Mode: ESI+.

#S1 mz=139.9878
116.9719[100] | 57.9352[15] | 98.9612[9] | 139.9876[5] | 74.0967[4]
Reads as inorganic or metal-containing ion. (p = 0.80). Eluted at 660 s.

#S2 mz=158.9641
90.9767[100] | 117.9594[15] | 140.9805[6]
Reads as salt cluster ion (C2H2O4Na3+). A better scan would help confirm this. (p = 0.95). Eluted at 664 s.

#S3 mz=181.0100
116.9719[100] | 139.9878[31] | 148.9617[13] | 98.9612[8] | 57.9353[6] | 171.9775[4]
Reads as inorganic or metal-containing ion. (p = 0.80). Eluted at 668 s.

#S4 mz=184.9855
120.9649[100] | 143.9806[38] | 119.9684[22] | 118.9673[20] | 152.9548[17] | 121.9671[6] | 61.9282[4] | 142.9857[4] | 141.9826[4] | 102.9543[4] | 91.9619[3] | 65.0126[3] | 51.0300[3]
Reads as inorganic or metal-containing ion. (p = 0.80). Eluted at 676 s.

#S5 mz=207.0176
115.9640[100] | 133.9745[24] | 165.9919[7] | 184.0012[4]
Reads as inorganic or metal-containing ion. (p = 0.80). Eluted at 677 s.

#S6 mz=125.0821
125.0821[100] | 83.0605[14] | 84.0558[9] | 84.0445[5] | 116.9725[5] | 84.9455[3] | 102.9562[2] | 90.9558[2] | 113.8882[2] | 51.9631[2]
Unassigned. Eluted at 678 s.

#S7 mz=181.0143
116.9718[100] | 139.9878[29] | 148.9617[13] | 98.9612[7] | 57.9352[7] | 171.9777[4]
Reads as inorganic or metal-containing ion. (p = 0.80). Eluted at 678 s.

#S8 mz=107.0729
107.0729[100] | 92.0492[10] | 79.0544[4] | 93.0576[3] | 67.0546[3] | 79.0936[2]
Unknown. Eluted at 680 s.

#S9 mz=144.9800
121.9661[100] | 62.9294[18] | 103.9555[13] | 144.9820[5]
Reads as inorganic or metal-containing ion. A better scan would help confirm this. (p = 0.78). Eluted at 681 s.

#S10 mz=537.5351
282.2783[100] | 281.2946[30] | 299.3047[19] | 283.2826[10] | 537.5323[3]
Tentatively N-[2-(hexadecanoylamino)ethyl]hexadecanamide, CCCCCCCCCCCCCCCC(=O)NCCNC(=O)CCCCCCCCCCCCCCC or a related isomer (C34H68N2O2, [M+H]+). Likely class: Fatty Acyls. (p = 0.68). Eluted at 682 s.
Chance of each structure for C34H68N2O2 [M+H]+: 0.68 N-[2-(hexadecanoylamino)ethyl]hexadecanamide, CCCCCCCCCCCCCCCC(=O)NCCNC(=O)CCCCCCCCCCCCCCC; 0.32 other
Peak assignments: 537.5323 C34H69N2O2+ (precursor); 299.3047 C18H39N2O+; 282.2783 C18H36NO+; 281.2946 C18H37N2+

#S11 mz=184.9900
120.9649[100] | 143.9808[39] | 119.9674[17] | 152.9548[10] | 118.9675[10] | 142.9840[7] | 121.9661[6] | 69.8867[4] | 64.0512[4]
Reads as inorganic or metal-containing ion. (p = 0.80). Eluted at 686 s.

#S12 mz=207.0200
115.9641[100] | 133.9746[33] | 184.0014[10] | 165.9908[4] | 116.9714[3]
Reads as inorganic or metal-containing ion. A better scan would help confirm this. (p = 0.78). Eluted at 687 s.

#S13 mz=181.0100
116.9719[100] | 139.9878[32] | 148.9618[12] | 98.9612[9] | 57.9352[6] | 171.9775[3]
Reads as inorganic or metal-containing ion. (p = 0.80). Eluted at 689 s.

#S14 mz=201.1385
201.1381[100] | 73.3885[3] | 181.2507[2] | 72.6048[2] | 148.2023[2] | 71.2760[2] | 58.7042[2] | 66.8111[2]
Best ion formula, uncertain: C13H17N2+. A better scan would help confirm this. Eluted at 692 s.

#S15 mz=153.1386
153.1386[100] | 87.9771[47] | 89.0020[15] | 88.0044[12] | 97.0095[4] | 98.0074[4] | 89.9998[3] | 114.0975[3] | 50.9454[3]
Best ion formula, uncertain: C9H17N2+. A better scan would help confirm this. Eluted at 694 s.

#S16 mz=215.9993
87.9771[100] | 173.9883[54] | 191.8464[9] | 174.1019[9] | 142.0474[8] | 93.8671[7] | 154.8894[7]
Mass differences fit C2H2O to 173.9883. Eluted at 694 s.

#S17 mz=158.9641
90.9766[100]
Reads as salt cluster ion (C2H2O4Na3+). A better scan would help confirm this. (p = 0.95). Eluted at 697 s.

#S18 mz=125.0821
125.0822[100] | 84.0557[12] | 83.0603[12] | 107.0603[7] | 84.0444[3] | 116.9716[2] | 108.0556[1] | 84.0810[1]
Mass differences fit NH3 to 108.0556. Eluted at 698 s.

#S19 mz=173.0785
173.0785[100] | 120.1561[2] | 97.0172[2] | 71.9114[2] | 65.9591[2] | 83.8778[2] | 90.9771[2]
Reads as inorganic or metal-containing ion. A better scan would help confirm this. (p = 0.65). Eluted at 700 s.

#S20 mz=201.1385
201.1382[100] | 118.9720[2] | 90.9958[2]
Best ion formula, uncertain: C13H17N2+. A better scan would help confirm this. Eluted at 702 s.

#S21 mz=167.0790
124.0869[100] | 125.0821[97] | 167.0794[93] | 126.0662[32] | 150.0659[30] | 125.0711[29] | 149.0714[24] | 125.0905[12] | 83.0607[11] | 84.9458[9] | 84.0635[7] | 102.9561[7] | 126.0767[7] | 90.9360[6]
Unassigned. Eluted at 703 s.

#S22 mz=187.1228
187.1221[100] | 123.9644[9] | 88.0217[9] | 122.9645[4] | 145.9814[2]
Best ion formula, uncertain: C12H15N2+. This ion alone may not settle the call. Eluted at 703 s.

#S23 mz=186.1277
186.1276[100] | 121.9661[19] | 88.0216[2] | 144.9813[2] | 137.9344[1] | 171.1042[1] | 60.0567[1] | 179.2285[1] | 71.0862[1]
Reads as inorganic or metal-containing ion. (p = 0.80). Eluted at 705 s.

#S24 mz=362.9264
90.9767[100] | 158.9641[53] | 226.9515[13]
Reads as salt cluster ion (C5H5O10Na6+). (p = 0.94). Eluted at 707 s.

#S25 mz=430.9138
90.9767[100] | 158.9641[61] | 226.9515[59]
Reads as salt cluster ion (C6H6O12Na7+). (p = 0.84). Eluted at 707 s.

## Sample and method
Acquired on: Q Exactive
Run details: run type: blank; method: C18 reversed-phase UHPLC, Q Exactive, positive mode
Project: SEED - Rat Cecum
Keywords: SEED, CMI, rat, cecum
